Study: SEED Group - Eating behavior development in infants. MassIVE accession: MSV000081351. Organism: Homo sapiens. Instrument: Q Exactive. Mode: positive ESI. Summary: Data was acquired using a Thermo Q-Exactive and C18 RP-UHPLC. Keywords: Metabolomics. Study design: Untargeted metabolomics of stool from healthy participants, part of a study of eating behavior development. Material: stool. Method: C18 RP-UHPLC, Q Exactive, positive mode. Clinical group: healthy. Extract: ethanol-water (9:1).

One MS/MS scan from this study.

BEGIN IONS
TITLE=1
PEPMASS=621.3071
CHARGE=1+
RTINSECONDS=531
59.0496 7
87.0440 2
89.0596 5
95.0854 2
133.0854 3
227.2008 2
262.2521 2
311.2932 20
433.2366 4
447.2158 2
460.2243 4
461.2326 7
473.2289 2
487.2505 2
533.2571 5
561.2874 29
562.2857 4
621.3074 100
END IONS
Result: Mass differences fit C2H4O2 to 561.2874. Ion formula probably C37H41N4O5+. Class: Tetrapyrroles and derivatives. Estimated probability 0.83.
Chance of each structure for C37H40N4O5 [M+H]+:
- C=Cc1c(C)c2cc3nc(c4c5[nH]c(cc6nc(cc1[nH]2)C(C)=C6CC)c(C)c5C(=C)C4(O)C(=O)OC)C(CCC(=O)OCC)C3, p=0.13
- something else, p=0.87
